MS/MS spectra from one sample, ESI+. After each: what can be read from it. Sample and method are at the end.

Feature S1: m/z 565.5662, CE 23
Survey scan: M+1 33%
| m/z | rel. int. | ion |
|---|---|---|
| 281.2948 | 359 | C18H37N2+ |
| 282.2788 | 233 | C18H36NO+ |
| 299.3054 | 518 | C18H39N2O+ |
| 309.3262 | 369 | C20H41N2+ |
| 310.3101 | 244 | C20H40NO+ |
| 327.3368 | 560 | C20H43N2O+ |
| 547.5557 | 53 | C36H71N2O+ |
| 565.5660 | 999 | C36H73N2O2+ (precursor) |
Annotation?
[M+H]+ of C36H72N2O2; probably N-[2-(hexadecanoylamino)ethyl]octadecanamide, CCCCCCCCCCCCCCCCCC(=O)NCCNC(=O)CCCCCCCCCCCCCCC or a near isomer. Retention 450 s.
Ranked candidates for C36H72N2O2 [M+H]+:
N-[2-(hexadecanoylamino)ethyl]octadecanamide, CCCCCCCCCCCCCCCCCC(=O)NCCNC(=O)CCCCCCCCCCCCCCC: 0.71
not listed: 0.29

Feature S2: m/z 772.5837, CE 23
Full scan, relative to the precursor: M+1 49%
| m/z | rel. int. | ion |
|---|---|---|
| 184.0732 | 999 | C5H15NO4P+ |
| 772.5852 | 211 | C43H83NO8P+ (precursor) |
Identity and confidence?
Likely formula C43H82NO8P ([M+H]+, ion C43H83NO8P+). This scan alone may not settle the call. Retention 450 s.

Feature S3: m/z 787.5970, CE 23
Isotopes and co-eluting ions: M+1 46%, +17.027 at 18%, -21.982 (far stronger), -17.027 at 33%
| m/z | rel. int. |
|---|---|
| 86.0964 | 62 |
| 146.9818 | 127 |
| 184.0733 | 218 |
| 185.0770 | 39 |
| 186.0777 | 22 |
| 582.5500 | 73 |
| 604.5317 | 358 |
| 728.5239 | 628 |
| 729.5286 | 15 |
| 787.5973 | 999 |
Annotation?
Losses from the precursor: C3H9N to 728.5239. Retention 451 s.

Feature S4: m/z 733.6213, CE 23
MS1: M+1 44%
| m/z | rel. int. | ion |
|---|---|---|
| 184.0732 | 999 | C5H15NO4P+ |
| 185.0767 | 37 |  |
What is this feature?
Likely formula C41H85N2O6P ([M+H]+, ion C41H86N2O6P+). Retention 453 s.

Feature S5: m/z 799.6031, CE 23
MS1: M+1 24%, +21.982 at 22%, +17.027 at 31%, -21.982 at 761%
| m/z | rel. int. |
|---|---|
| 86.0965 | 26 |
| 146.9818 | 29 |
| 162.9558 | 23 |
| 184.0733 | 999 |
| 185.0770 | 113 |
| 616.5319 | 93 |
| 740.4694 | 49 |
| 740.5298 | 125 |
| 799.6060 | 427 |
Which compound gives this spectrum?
Tentative composition C45H85NO8P+. Retention 454 s.

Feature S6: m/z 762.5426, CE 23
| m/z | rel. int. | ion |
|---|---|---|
| 184.0731 | 999 | C5H15NO4P+ |
| 185.0768 | 228 |  |
| 186.0775 | 71 |  |
| 378.2762 | 27 |  |
| 385.2735 | 111 | C25H37O3+ |
What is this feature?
Tentative composition C44H77NO7P+. The spectrum may be mixed. Retention 455 s.

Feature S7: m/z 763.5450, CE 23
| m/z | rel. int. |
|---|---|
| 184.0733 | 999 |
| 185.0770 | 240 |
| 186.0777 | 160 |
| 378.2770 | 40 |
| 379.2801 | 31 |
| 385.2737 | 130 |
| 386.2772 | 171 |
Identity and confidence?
Tentative composition C44H77NO7P+. The selected precursor is its M+1 isotope peak. The spectrum may be mixed. Retention 456 s.

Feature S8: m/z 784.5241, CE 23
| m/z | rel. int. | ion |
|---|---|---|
| 86.0964 | 21 |  |
| 146.9819 | 29 |  |
| 164.0083 | 25 |  |
| 184.0732 | 999 |  |
| 601.5071 | 55 |  |
| 643.5025 | 35 |  |
| 725.5009 | 108 |  |
| 741.4813 | 142 | C39H75KO8P+ |
Identity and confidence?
Probably PC 33:1, C41H80NO8P, as [M+K]+. Another ion of the same compound would help confirm this. The spectrum may be mixed. Retention 457 s.

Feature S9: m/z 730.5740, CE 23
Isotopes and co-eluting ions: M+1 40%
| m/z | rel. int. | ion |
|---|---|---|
| 184.0732 | 999 | C5H15NO4P+ |
| 589.5178 | 30 |  |
| 730.5765 | 186 | C41H81NO7P+ (precursor) |
What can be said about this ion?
Likely formula C41H80NO7P ([M+H]+, ion C41H81NO7P+). Class: Glycerophospholipids. Retention 457 s.

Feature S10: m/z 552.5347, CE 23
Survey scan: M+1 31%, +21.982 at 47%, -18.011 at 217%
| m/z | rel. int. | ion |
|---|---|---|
| 65.0848 | 118 |  |
| 119.0189 | 125 |  |
| 135.0252 | 124 |  |
| 228.9663 | 141 |  |
| 264.2685 | 999 | C18H34N+ |
| 308.3730 | 122 |  |
| 364.2871 | 127 |  |
| 496.2688 | 393 |  |
| 505.9839 | 173 |  |
| 534.5237 | 493 | C35H68NO2+ |
Identity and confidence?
A weak lead: Cer 35:1;O2, C35H69NO3, [M+H]+. This scan alone may not settle the call. Retention 459 s.

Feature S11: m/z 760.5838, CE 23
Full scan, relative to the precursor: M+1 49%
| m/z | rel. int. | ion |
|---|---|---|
| 184.0732 | 999 | C5H15NO4P+ |
| 760.5844 | 248 | C42H83NO8P+ (precursor) |
Identity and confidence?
Likely formula C42H82NO8P ([M+H]+, ion C42H83NO8P+). This scan alone may not settle the call. Retention 459 s.

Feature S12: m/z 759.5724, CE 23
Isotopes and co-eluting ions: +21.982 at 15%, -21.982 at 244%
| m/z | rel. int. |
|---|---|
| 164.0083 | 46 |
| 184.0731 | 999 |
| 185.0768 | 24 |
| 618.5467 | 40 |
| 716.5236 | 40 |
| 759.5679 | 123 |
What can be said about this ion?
Lipid PC 34:2 (C42H80NO8P, [M+H]+); chains and positions are not fixed. The selected precursor is its M+1 isotope peak. Retention 459 s.

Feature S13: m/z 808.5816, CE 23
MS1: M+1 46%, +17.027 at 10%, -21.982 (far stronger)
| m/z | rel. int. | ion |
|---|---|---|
| 86.0964 | 65 | C5H12N+ |
| 146.9817 | 134 | C2H5NaO4P+ |
| 184.0733 | 177 |  |
| 603.5336 | 73 |  |
| 625.5155 | 440 |  |
| 626.5214 | 14 |  |
| 749.5075 | 676 | C41H75NaO8P+ |
| 750.5116 | 23 |  |
| 808.5811 | 999 | C44H84NNaO8P+ (precursor) |
Which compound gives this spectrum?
Tentative composition C44H84NNaO8P+. Class: Glycerophospholipids. Retention 460 s.

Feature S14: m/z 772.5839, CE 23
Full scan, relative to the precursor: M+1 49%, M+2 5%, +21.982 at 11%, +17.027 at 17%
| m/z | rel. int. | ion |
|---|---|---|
| 184.0732 | 999 | C5H15NO4P+ |
| 772.5840 | 212 | C43H83NO8P+ (precursor) |
Best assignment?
Tentative composition C43H83NO8P+. Retention 461 s.

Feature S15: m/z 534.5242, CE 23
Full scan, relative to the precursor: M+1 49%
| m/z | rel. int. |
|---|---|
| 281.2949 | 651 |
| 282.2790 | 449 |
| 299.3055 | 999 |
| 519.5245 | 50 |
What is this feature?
Tentative composition C35H68NO2+. Another ion of the same compound would help confirm this. Some main peaks are unassigned, so the spectrum may be mixed. Retention 461 s.

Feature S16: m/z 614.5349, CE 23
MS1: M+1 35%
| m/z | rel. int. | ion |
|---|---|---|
| 93.1011 | 41 |  |
| 103.9782 | 36 |  |
| 303.0554 | 38 |  |
| 355.0705 | 41 |  |
| 356.0737 | 41 |  |
| 357.0669 | 226 |  |
| 358.0686 | 109 |  |
| 359.0663 | 145 |  |
| 369.3005 | 42 | C22H41O4+ |
| 397.3304 | 268 | C24H45O4+ |
| 425.0297 | 34 |  |
| 425.3625 | 999 | C26H49O4+ |
| 453.3931 | 418 | C28H53O4+ |
| 500.4332 | 38 |  |
| 565.7385 | 44 |  |
| 604.0142 | 35 |  |
Best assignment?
Likely formula C36H68O6 ([M+NH4]+, ion C36H72NO6+). This scan alone may not settle the call. Retention 462 s.

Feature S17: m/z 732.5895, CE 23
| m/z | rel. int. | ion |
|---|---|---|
| 184.0734 | 297 | C5H15NO4P+ |
| 591.5344 | 999 | C38H71O4+ |
| 592.5388 | 23 |  |
| 732.5955 | 40 | C41H83NO7P+ (precursor) |
What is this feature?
Probably PC O-33:1, C41H82NO7P, as [M+H]+. The spectrum may be mixed. Retention 462 s.

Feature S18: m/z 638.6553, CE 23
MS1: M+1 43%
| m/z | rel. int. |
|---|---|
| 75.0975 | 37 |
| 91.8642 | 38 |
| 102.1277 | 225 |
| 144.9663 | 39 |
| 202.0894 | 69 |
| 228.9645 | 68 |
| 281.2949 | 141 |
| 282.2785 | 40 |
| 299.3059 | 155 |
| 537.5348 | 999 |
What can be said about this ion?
Tentative formulas, best first: C40H84N3O2+, score 0.61. If C40H84N3O2+: peaks explained: 537.5348 C34H69N2O2+, 299.3059 C18H39N2O+, 282.2785 C18H36NO+, 281.2949 C18H37N2+, 102.1277 C6H16N+. Retention 462 s.

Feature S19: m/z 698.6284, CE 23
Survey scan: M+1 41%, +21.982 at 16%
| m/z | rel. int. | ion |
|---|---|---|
| 85.1013 | 94 | C6H13+ |
| 102.1277 | 999 | C6H16N+ |
| 107.9550 | 77 |  |
| 152.0606 | 79 |  |
| 153.1573 | 75 |  |
| 184.0727 | 85 |  |
| 202.0894 | 142 |  |
| 228.9718 | 96 |  |
| 266.7906 | 79 |  |
| 437.7324 | 73 |  |
| 593.9124 | 78 |  |
| 655.4667 | 112 |  |
Best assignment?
Tentative composition C42H84NO6+. Retention 462 s.

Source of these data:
Species: Homo sapiens
Mass spectrometer: Thermo Orbitrap Exploris 240
Material: cultured fibroblast cells
Treatment: mock infection
Time: 48 hours post infection
Strain: HFF-hTERT fibroblasts
This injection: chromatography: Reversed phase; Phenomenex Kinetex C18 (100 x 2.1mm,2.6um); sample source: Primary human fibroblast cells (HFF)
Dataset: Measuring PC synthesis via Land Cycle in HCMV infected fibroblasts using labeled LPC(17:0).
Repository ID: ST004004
